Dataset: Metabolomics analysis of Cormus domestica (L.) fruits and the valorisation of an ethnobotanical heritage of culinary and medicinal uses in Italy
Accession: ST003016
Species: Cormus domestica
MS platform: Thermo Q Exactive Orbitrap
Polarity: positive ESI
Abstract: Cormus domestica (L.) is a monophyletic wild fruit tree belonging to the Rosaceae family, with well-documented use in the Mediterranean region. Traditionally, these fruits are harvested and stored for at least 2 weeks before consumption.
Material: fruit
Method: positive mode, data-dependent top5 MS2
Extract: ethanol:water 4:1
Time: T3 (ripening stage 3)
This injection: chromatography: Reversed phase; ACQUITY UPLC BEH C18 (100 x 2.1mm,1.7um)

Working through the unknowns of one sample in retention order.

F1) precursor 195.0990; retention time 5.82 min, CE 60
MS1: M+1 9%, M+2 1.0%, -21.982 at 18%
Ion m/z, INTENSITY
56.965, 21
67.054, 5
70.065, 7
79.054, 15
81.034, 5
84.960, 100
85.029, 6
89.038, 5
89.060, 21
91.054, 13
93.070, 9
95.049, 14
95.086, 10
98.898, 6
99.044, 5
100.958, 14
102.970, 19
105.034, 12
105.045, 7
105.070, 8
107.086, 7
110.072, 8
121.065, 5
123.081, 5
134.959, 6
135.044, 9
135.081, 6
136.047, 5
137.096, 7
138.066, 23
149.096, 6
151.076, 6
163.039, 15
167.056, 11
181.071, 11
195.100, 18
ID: Ion formula C9H16NaO3+; adduct and structure open. Another ion of the same compound would help confirm this. Much of the strong signal is not assigned to this ion.

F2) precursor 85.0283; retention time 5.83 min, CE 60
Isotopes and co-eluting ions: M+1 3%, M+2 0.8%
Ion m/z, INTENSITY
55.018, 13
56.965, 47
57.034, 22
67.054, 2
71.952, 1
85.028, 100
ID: Ion formula C4H5O2+; adduct and structure open.

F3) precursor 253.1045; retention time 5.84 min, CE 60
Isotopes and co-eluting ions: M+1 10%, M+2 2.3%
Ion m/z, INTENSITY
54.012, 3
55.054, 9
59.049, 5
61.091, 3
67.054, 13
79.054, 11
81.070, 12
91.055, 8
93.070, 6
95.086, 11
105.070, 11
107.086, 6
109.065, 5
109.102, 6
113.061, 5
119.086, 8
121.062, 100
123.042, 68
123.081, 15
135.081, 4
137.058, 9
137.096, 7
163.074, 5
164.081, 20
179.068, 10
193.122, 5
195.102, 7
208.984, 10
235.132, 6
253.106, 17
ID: Tentative composition C11H18NaO5+. Confidence 0.50.
Fragment ions: 55.054 C4H7+ (loss of C7H11NaO5) | 59.049 C3H7O+ (loss of C8H11NaO4) | 67.054 C5H7+ (loss of C6H11NaO5) | 79.054 C6H7+ (loss of C5H11NaO5) | 81.070 C6H9+ (loss of C5H9NaO5) | 91.055 C7H7+ (loss of C4H11NaO5) | 93.070 C7H9+ (loss of C4H9NaO5) | 95.086 C7H11+ (loss of C4H7NaO5) | 105.070 C8H9+ (loss of C3H9NaO5) | 107.086 C8H11+ (loss of C3H7NaO5) | 109.065 C7H9O+ (loss of C4H9NaO4) | 109.102 C8H13+ (loss of C3H5NaO5) | 113.061 C6H9O2+ (loss of C5H9NaO3) | 119.086 C9H11+ (loss of C2H7NaO5) | 121.062 C6H10NaO+ (loss of C5H8O4) | 123.042 C5H8NaO2+ (loss of C6H10O3) | 123.081 C8H11O+ (loss of C3H7NaO4) | 135.081 C9H11O+ (loss of C2H7NaO4) | 137.058 C6H10NaO2+ (loss of C5H8O3) | 137.096 C9H13O+ (loss of C2H5NaO4) | 163.074 C8H12NaO2+ (loss of C3H6O3) | 179.068 C8H12NaO3+ (loss of C3H6O2) | 195.102 C11H15O3+ (loss of H3NaO2) | 253.106 C11H18NaO5+ precursor

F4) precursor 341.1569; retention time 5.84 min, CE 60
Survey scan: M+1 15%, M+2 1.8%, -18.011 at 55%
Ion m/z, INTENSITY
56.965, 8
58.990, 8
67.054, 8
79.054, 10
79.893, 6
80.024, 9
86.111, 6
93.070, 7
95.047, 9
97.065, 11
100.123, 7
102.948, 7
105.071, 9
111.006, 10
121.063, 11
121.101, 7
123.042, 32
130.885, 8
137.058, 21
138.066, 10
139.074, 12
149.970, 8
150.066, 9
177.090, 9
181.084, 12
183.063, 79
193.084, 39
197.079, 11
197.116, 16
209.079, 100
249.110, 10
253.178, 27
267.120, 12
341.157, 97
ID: Likely formula C15H26O7 ([M+Na]+, ion C15H26NaO7+). A better scan would help confirm this. Confidence 0.75.
Fragment ions: 67.054 C5H7+ | 79.054 C6H7+ | 93.070 C7H9+ | 95.047 C4H8NaO+ | 97.065 C6H9O+ | 105.071 C8H9+ | 111.006 C3H4NaO3+ | 121.063 C6H10NaO+ | 121.101 C9H13+ | 123.042 C5H8NaO2+ | 137.058 C6H10NaO2+ | 139.074 C6H12NaO2+ | 177.090 C9H14NaO2+ (loss of C6H12O5) | 181.084 C8H14NaO3+ (loss of C7H12O4) | 183.063 C7H12NaO4+ (loss of C8H14O3) | 193.084 C9H14NaO3+ (loss of C6H12O4) | 197.079 C8H14NaO4+ (loss of C7H12O3) | 209.079 C9H14NaO4+ (loss of C6H12O3) | 249.110 C12H18NaO4+ (loss of C3H8O3) | 253.178 C13H26NaO3+ (loss of C2O4) | 267.120 C12H20NaO5+ (loss of C3H6O2) | 341.157 C15H26NaO7+ precursor

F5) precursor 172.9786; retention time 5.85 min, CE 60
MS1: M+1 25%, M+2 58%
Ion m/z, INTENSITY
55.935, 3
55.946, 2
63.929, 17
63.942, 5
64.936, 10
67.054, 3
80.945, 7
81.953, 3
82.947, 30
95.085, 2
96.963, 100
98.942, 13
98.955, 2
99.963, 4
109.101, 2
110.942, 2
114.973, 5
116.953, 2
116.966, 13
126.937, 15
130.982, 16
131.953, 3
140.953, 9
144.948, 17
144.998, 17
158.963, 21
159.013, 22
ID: Likely inorganic or metal-containing ion. Confidence 0.80.

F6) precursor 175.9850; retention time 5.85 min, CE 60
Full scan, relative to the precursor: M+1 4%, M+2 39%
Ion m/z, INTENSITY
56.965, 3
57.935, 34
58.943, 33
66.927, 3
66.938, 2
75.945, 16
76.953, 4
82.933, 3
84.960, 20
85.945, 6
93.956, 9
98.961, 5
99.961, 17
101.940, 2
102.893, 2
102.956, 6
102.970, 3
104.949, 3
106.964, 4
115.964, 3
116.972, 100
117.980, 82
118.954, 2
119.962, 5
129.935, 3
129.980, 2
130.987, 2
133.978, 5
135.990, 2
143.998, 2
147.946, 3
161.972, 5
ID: Likely inorganic or metal-containing ion. Confidence 0.80.

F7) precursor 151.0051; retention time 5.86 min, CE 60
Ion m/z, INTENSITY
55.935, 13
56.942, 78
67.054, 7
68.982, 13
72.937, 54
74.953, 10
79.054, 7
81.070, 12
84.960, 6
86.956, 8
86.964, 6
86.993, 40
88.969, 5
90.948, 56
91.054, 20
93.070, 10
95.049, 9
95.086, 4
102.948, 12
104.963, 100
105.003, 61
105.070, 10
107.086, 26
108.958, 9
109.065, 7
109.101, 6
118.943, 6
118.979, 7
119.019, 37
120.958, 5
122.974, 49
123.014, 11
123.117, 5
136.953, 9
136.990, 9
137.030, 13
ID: Likely inorganic or metal-containing ion. Confidence 0.80. The spectrum may be mixed.

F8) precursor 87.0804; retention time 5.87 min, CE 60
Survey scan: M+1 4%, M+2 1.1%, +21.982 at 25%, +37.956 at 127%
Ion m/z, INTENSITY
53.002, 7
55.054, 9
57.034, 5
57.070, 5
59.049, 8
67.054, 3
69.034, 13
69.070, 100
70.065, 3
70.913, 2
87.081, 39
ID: Likely formula C5H10O ([M+H]+, ion C5H11O+). A better scan would help confirm this. Confidence 0.92.
Ranked candidates for C5H10O [M+H]+: 0.23 Cyclopentanol, OC1CCCC1 | 0.05 2-Methyltetrahydrofuran, CC1CCCO1 | 0.04 Isoprenol, C=C(C)CCO | 0.03 Tetrahydropyran, C1CCOCC1 | 0.65 none of these
Fragment ions: 55.054 C4H7+ (loss of CH4O) | 57.034 C3H5O+ (loss of C2H6) | 57.070 C4H9+ (loss of CH2O) | 59.049 C3H7O+ (loss of C2H4) | 69.070 C5H9+ (loss of H2O) | 87.081 C5H11O+ precursor

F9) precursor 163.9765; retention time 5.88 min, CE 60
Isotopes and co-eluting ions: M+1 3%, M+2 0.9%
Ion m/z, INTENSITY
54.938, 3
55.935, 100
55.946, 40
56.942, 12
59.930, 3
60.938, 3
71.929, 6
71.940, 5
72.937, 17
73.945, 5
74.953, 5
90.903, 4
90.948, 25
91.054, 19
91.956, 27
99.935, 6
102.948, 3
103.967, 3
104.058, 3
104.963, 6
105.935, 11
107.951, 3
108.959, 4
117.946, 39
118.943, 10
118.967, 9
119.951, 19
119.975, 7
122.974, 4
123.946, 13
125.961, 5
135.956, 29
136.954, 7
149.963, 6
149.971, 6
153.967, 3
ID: Likely inorganic or metal-containing ion. Confidence 0.80.

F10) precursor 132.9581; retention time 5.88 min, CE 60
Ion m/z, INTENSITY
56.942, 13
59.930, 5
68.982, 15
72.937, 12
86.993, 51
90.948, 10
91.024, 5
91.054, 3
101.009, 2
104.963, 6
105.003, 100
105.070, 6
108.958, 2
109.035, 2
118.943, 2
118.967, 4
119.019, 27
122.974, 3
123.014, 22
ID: No annotation. The spectrum may be mixed.

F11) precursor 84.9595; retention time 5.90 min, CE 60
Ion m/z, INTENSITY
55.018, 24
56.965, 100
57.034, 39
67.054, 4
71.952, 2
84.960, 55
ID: Likely inorganic or metal-containing ion. Confidence 0.80.

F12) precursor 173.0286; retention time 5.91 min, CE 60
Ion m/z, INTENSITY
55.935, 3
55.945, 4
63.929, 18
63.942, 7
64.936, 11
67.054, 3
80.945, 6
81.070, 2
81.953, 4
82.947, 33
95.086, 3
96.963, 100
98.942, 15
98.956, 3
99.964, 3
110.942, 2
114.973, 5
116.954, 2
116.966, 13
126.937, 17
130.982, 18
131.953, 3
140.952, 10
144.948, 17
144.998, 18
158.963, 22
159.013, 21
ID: Likely inorganic or metal-containing ion. Confidence 0.80. The spectrum may be mixed.

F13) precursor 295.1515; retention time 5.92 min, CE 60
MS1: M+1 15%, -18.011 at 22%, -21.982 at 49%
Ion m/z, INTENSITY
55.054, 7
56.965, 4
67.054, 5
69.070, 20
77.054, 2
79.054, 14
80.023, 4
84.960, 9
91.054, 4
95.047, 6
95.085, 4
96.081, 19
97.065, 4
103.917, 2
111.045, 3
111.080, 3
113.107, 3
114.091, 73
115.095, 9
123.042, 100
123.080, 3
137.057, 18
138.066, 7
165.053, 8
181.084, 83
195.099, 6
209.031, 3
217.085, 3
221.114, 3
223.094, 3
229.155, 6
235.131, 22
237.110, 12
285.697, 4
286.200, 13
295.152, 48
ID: Tentative composition C14H24NaO5+. A better scan would help confirm this. Confidence 0.73.
Fragment ions: 55.054 C4H7+ | 67.054 C5H7+ | 69.070 C5H9+ | 79.054 C6H7+ | 91.054 C7H7+ | 95.047 C4H8NaO+ | 123.042 C5H8NaO2+ (loss of C9H16O3) | 137.057 C6H10NaO2+ (loss of C8H14O3) | 165.053 C7H10NaO3+ (loss of C7H14O2) | 181.084 C8H14NaO3+ (loss of C6H10O2) | 195.099 C9H16NaO3+ (loss of C5H8O2) | 235.131 C12H20NaO3+ (loss of C2H4O2) | 237.110 C11H18NaO4+ (loss of C3H6O) | 295.152 C14H24NaO5+ precursor

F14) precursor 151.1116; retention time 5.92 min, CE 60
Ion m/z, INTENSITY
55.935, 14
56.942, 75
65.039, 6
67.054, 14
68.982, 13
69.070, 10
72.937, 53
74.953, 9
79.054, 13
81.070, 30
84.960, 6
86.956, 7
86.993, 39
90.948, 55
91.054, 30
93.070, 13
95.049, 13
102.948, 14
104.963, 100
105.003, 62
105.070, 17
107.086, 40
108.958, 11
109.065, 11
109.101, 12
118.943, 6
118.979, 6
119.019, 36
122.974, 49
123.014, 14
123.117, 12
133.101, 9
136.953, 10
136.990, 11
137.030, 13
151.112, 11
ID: Ion formula C10H15O+; adduct and structure open. Much of the strong signal is not assigned to this ion. The spectrum may be mixed.

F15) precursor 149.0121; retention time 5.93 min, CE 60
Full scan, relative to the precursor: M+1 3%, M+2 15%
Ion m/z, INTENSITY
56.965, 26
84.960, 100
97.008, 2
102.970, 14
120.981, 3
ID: Likely calcium adduct ion: CaC3H9O4+. Confidence 0.96.

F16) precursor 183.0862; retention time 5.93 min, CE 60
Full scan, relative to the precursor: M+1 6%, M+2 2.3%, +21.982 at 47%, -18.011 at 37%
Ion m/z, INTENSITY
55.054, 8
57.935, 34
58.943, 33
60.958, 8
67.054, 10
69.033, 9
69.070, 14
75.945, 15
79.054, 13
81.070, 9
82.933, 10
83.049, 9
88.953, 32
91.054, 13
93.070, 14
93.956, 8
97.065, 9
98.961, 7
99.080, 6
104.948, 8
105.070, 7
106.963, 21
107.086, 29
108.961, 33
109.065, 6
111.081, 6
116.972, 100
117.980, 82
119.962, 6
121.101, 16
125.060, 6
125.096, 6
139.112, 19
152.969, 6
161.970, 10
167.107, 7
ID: Tentative composition C6H15O6+. Much of the strong signal is not assigned to this ion.
